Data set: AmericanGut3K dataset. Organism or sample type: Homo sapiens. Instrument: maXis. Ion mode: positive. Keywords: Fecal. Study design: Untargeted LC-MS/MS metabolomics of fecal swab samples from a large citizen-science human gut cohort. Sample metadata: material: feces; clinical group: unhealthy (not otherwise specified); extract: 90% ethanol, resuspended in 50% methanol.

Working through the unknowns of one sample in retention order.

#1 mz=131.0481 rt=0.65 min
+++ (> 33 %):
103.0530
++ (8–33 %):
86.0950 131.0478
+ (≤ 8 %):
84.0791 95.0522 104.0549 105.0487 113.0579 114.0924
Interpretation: Precursor loses CO to 103.0530. Low-mass fragments fit 103.0530 C8H7+.

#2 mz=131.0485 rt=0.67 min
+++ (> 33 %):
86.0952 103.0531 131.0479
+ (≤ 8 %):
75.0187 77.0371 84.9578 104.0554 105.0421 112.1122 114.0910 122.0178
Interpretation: Precursor loses CO to 103.0531. Low-mass fragments fit 103.0531 C8H7+.

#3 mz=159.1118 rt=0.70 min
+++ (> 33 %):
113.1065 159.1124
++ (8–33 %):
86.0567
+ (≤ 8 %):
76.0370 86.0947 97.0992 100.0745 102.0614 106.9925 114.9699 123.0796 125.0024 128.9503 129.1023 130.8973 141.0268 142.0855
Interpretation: Ion formula probably C7H15N2O2+. This scan alone may not settle the call.
Peaks:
  159.1124 = precursor
  113.1065 = C6H13N2+ loss of CH2O2
  100.0745 = C5H10NO+ loss of C2H5NO

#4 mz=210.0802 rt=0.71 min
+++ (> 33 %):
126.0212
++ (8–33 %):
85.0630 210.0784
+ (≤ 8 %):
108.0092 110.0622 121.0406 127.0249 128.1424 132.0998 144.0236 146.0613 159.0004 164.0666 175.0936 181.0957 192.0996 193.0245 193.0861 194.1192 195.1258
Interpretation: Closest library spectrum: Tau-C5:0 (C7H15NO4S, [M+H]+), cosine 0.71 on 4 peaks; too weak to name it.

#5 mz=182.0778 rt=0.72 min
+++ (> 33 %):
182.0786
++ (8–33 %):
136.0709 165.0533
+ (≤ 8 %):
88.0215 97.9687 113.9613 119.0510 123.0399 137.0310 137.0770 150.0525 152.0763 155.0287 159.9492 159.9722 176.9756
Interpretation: Ion formula probably C7H13NNaO3+. This scan alone may not settle the call.

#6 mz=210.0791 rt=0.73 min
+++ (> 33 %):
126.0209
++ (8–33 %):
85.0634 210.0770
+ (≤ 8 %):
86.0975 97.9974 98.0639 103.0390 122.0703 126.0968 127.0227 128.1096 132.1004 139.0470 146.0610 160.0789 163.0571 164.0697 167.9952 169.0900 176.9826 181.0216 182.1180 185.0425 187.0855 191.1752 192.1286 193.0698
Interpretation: Formula candidates: C7H16NO4S+, score 0.44. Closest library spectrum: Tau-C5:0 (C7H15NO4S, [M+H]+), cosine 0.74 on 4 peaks; too weak to name it.

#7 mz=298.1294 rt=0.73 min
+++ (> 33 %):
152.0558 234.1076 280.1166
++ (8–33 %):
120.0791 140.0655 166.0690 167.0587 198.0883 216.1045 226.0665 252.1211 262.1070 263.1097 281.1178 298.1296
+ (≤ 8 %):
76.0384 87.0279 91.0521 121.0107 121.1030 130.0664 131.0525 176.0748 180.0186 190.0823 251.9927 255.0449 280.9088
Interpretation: Composition C14H20NO6+; not identified further. This scan alone may not settle the call.
Peaks:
  298.1296 = precursor
  280.1166 = C14H18NO5+ loss of H2O
  262.1070 = C14H16NO4+ loss of 2 H2O
  252.1211 = C13H18NO4+ loss of CH2O2
  198.0883 = C10H14O4+•
  166.0690 = C5H12NO5+
  120.0791 = C8H10N+
  76.0384 = C2H6NO2+

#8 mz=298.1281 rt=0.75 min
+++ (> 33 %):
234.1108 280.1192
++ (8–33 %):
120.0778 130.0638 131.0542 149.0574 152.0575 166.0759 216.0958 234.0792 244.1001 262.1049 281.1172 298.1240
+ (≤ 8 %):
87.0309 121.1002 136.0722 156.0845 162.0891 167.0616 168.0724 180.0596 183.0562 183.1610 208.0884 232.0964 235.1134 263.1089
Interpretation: C14H20NO6+; most likely C14H19NO6 as [M+H]+. No structure assigned.

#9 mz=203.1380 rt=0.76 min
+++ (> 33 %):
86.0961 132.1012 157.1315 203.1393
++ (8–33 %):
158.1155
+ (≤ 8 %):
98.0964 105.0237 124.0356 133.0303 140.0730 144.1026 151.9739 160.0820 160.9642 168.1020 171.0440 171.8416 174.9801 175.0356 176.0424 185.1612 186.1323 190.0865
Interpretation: [M+H]+ of C9H18N2O3; a weak lead is Ala-Ile, CCC(C)C(NC(=O)C(C)N)C(=O)O or something close to it. Class: Carboxylic acids and derivatives.
Ranked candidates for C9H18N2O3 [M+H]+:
  Ala-Ile, CCC(C)C(NC(=O)C(C)N)C(=O)O (0.52)
  Ala-Leu, CC(C)CC(NC(=O)C(C)N)C(=O)O (0.20)
  none of these (0.28)
Peaks:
  203.1393 = precursor
  168.1020 = C9H14NO2+ loss of H2O + NH3
  158.1155 = C8H16NO2+ loss of CH3NO
  157.1315 = C8H17N2O+ loss of CH2O2
  132.1012 = C6H14NO2+ loss of C3H5NO
  98.0964 = C6H12N+
  86.0961 = C5H12N+

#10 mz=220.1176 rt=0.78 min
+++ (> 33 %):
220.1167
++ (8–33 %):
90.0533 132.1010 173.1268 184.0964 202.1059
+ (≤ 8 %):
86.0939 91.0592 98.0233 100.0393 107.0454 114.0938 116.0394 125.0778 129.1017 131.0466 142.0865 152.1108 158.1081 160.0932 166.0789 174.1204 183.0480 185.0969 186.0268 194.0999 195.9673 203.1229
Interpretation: Tentatively pantothenic acid, CC(C)(CO)C(O)C(=O)NCCC(=O)O (C9H17NO5, [M+H]+).
Ranked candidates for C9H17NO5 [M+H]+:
  pantothenic acid, CC(C)(CO)C(O)C(=O)NCCC(=O)O (0.58)
  none of these (0.42)
Peaks:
  220.1167 = precursor
  202.1059 = C9H16NO4+ loss of H2O
  194.0999 = C7H16NO5+ loss of C2H2
  184.0964 = C9H14NO3+ loss of 2 H2O
  142.0865 = C7H12NO2+ loss of C2H6O3
  132.1010 = C6H14NO2+ loss of C3H4O3
  100.0393 = C4H6NO2+
  98.0233 = C4H4NO2+
  90.0533 = C3H8NO2+

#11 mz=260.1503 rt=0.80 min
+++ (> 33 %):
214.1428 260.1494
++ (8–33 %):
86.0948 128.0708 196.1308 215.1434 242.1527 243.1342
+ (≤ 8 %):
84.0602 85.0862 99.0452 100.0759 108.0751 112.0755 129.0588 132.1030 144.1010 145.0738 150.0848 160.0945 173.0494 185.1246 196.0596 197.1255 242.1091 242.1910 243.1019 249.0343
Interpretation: C12H22NO5+; most likely C12H21NO5 as [M+H]+. No structure assigned. Class: Carboxylic acids and derivatives.
Peaks:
  260.1494 = precursor
  214.1428 = C11H20NO3+ loss of CH2O2
  196.1308 = C11H18NO2+ loss of CH2O2 + H2O
  144.1010 = C7H14NO2+
  128.0708 = C6H10NO2+
  112.0755 = C6H10NO+
  100.0759 = C5H10NO+
  86.0948 = C5H12N+

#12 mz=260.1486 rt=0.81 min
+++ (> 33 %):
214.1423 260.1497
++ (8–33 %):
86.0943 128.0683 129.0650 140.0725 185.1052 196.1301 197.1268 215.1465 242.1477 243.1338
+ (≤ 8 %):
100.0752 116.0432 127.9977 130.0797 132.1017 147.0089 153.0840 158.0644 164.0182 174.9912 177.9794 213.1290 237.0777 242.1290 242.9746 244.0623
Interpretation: C12H22NO5+; most likely C12H21NO5 as [M+H]+. No structure assigned.

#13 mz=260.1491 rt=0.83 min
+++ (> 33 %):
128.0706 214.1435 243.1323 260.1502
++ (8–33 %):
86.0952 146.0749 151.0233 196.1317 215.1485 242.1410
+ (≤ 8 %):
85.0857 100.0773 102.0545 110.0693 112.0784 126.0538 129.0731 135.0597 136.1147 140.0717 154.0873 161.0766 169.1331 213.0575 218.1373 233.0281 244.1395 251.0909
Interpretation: Precursor loses CH2O2 to 214.1435, CH2O2 + H2O to 196.1317. Low-mass fragments fit 169.1331 C9H17N2O+, 128.0706 C6H10NO2+, 102.0545 C4H8NO2+, 86.0952 C5H12N+.

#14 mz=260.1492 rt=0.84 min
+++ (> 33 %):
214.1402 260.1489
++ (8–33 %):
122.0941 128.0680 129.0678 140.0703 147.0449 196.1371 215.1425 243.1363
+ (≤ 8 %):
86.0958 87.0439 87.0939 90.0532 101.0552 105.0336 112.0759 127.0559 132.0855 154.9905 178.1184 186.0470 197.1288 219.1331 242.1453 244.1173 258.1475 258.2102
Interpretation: C12H22NO5+; most likely C12H21NO5 as [M+H]+. No structure assigned.

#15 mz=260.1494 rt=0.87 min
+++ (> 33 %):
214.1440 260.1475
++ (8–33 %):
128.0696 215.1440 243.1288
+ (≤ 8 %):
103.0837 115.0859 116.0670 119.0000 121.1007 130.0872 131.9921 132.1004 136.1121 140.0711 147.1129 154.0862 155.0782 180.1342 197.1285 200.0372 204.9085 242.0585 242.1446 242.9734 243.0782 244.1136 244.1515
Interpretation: C12H22NO5+; most likely C12H21NO5 as [M+H]+. No structure assigned.

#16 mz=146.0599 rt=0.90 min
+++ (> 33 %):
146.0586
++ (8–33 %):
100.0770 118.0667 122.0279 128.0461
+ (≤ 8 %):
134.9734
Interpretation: Composition C9H8NO+; not identified further.

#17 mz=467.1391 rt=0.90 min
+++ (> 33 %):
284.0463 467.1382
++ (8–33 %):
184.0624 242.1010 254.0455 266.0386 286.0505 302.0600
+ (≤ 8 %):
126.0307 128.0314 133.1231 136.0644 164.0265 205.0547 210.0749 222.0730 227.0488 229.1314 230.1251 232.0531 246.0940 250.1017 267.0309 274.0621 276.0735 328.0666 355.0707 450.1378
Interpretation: Formula candidates: C23H23N4O5S+, score 0.11.

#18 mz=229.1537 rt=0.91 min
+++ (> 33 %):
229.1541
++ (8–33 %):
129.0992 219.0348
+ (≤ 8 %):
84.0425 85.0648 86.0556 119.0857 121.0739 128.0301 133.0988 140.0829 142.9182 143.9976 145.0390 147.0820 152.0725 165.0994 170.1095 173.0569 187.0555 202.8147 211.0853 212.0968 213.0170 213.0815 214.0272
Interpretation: Ion formula probably C11H21N2O3+. This scan alone may not settle the call.

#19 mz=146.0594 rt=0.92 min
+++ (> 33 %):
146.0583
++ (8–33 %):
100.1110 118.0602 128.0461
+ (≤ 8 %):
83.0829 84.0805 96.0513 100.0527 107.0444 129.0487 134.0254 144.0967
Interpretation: Composition C9H8NO+; not identified further. This scan alone may not settle the call.
